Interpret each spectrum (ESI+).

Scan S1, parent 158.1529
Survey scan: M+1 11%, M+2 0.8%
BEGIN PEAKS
158.1535 100 precursor
102.0907 32 C5H12NO+ (C4H8 lost)
117.0704 3
127.0862 3
115.0540 2
117.1101 2
127.0243 2
END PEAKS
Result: Likely formula C9H19NO ([M+H]+, ion C9H20NO+). A better scan would help confirm this. Retention time: 15.9 min. CE 10.

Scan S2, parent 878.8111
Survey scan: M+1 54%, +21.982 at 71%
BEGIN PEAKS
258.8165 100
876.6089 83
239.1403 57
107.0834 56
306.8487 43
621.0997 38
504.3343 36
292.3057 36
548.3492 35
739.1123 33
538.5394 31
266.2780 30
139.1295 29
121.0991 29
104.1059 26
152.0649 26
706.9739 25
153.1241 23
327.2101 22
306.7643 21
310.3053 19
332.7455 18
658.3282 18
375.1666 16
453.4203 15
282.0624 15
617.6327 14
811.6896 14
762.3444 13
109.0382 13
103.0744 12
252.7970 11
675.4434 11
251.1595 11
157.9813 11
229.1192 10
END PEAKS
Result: Ion formula probably C55H108NO6+. Much of the strong signal is not assigned to this ion. Retention time: 16.1 min. CE 68.

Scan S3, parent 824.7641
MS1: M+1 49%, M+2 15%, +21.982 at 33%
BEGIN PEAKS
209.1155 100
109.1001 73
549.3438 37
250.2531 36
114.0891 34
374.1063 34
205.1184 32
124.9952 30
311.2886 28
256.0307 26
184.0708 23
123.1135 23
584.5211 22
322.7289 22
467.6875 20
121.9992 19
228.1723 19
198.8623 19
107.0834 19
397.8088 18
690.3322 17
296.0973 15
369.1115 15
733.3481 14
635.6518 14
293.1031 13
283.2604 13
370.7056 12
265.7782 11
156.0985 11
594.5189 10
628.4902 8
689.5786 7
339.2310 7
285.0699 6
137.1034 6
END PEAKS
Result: Ion formula probably C51H102NO6+. Retention time: 16.1 min. CE 64.

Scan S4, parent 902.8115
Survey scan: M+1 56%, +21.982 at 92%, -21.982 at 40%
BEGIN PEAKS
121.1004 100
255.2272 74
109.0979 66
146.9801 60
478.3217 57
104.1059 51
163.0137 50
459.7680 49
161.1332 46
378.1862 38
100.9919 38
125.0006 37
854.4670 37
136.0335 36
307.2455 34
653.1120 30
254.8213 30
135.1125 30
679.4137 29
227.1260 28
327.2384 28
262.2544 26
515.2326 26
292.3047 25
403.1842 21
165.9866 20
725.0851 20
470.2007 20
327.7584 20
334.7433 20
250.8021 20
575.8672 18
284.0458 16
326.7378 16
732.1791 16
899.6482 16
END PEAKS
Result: Ion formula C57H108NO6+; adduct and structure open. Much of the strong signal is not assigned to this ion. Retention time: 15.9 min. CE 70.

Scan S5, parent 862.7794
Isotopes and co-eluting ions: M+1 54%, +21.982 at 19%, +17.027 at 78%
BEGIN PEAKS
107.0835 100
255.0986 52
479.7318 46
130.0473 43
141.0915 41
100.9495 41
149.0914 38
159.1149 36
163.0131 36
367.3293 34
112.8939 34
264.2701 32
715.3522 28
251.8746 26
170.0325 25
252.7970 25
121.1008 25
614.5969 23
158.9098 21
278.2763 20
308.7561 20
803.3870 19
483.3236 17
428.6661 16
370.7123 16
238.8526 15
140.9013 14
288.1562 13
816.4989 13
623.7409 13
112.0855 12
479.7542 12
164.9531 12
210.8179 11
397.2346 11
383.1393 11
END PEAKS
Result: Ion formula probably C54H104NO6+. A better scan would help confirm this. Much of the strong signal is not assigned to this ion. Retention time: 16.2 min. CE 67.

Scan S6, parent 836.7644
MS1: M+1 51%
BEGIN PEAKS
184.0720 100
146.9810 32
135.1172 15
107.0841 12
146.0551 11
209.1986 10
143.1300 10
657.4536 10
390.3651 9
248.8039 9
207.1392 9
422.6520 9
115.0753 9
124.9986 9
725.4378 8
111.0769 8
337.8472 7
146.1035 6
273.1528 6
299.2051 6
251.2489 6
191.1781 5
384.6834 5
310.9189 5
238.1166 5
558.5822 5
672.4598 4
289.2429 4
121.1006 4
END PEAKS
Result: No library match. Formula: undetermined. Small ions: 115.0753 C6H11O2+, 107.0841 C8H11+. Retention time: 16.1 min. CE 64.

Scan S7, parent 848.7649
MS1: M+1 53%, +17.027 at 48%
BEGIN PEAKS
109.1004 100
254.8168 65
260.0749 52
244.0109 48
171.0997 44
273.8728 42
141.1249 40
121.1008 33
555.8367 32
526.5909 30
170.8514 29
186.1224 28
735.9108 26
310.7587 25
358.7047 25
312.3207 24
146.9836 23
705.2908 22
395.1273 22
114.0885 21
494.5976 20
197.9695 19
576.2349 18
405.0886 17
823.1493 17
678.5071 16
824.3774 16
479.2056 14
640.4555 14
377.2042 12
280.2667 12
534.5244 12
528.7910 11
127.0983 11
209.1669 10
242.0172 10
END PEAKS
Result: Ion formula probably C53H102NO6+. Much of the strong signal is not assigned to this ion. Retention time: 16.1 min. CE 65.

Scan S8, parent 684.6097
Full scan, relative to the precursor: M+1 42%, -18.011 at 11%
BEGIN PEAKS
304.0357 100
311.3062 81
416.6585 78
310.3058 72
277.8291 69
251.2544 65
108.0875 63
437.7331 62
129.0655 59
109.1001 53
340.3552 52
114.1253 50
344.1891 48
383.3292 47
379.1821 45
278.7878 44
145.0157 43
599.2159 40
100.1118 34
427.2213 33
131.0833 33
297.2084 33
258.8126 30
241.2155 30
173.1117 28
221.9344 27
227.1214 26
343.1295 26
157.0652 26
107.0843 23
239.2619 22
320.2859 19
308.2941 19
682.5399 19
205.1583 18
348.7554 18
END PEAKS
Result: Ion formula probably C41H82NO6+. Much of the strong signal is not assigned to this ion. Retention time: 16.0 min. CE 52.3.

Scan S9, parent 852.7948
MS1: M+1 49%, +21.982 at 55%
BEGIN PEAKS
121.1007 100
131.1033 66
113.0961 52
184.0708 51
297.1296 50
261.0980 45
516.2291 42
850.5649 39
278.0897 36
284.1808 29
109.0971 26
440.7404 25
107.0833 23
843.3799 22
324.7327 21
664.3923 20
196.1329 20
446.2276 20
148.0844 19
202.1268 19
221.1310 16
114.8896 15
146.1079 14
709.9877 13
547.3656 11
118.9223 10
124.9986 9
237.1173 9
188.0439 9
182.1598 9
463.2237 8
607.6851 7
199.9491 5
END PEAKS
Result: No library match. Formula: undetermined. Small ions: 121.1007 C9H13+, 113.0961 C7H13O+. Retention time: 16.2 min. CE 66.

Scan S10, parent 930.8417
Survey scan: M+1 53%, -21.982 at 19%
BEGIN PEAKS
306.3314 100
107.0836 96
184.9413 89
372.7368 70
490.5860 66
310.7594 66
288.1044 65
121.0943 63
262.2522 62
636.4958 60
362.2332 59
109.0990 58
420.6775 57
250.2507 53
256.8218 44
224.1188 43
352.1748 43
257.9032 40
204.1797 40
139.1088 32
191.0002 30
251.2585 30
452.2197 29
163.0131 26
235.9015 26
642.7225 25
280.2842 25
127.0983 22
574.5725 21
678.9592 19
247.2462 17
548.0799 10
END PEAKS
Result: Ion formula probably C59H112NO6+. Much of the strong signal is not assigned to this ion. Retention time: 16.2 min. CE 72.

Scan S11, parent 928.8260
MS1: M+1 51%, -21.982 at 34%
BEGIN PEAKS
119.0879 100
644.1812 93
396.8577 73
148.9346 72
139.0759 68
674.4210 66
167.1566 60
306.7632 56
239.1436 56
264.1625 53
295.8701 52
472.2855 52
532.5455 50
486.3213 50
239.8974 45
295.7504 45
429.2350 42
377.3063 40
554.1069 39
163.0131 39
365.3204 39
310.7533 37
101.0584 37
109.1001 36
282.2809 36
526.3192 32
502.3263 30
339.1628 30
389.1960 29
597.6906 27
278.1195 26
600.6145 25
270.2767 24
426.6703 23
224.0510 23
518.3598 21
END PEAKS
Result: Ion formula probably C59H110NO6+. Much of the strong signal is not assigned to this ion. Retention time: 16.1 min. CE 72.

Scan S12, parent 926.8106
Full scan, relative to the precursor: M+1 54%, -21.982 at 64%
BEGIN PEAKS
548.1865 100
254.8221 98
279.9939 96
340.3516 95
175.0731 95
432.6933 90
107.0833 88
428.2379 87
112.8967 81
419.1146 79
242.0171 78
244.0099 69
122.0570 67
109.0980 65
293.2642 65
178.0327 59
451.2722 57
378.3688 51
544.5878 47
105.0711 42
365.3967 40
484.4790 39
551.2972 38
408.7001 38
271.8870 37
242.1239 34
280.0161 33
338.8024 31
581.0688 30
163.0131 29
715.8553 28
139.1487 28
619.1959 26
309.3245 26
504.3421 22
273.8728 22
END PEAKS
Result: Ion formula probably C59H108NO6+. A better scan would help confirm this. Much of the strong signal is not assigned to this ion. Retention time: 16.0 min. CE 72.

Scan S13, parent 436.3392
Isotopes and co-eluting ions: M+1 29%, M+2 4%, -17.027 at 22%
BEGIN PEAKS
149.0221 100 C8H5O3+
167.0313 17
150.0229 12
192.8431 12
164.9298 7
132.0995 6
237.0745 5
399.2433 5
279.2069 5
224.1336 5
387.1920 5
377.1729 5
273.1579 4
405.2358 4
END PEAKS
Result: Ion formula probably C26H46NO4+. A better scan would help confirm this. Retention time: 16.2 min. CE 32.

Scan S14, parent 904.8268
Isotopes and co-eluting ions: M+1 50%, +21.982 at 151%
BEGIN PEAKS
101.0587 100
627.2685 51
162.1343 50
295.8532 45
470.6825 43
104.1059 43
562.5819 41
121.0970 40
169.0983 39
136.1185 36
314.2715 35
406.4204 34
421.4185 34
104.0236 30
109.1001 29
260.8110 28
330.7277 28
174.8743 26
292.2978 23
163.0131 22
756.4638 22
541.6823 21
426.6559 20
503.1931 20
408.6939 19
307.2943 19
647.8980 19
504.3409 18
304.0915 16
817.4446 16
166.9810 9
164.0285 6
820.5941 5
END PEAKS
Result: Ion formula probably C57H110NO6+. Much of the strong signal is not assigned to this ion. Retention time: 16.1 min. CE 70.

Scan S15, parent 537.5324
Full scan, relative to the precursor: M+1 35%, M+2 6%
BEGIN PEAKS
282.2769 100 C18H36NO+
281.2928 12 C18H37N2+
END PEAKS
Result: [M+H]+ of C34H68N2O2; a weak lead is N-[2-(hexadecanoylamino)ethyl]hexadecanamide, CCCCCCCCCCCCCCCC(=O)NCCNC(=O)CCCCCCCCCCCCCCC or something close to it. Likely class: Fatty Acyls. Retention time: 16.1 min. CE 41.
Chance of each structure for C34H68N2O2 [M+H]+: N-[2-(hexadecanoylamino)ethyl]hexadecanamide, CCCCCCCCCCCCCCCC(=O)NCCNC(=O)CCCCCCCCCCCCCCC 0.66 | other 0.34

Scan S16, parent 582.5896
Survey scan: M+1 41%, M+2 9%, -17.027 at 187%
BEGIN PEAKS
282.2775 100 C18H36NO+
281.2939 7 C18H37N2+
END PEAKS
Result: Ion formula probably C36H76N3O2+. Retention time: 15.9 min. CE 44.
Chance of each structure for C36H72N2O2 [M+NH4]+: N-[2-(hexadecanoylamino)ethyl]octadecanamide, CCCCCCCCCCCCCCCCCC(=O)NCCNC(=O)CCCCCCCCCCCCCCC 0.43 | other 0.57

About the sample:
Sample origin: Homo sapiens
MS platform: Agilent 6550 QTOF
Clinical group: unexplained infertility
Material: follicular fluid
Method: RPLC positive mode
This injection: sample source: Follicular fluid; fertility status: UI
Project: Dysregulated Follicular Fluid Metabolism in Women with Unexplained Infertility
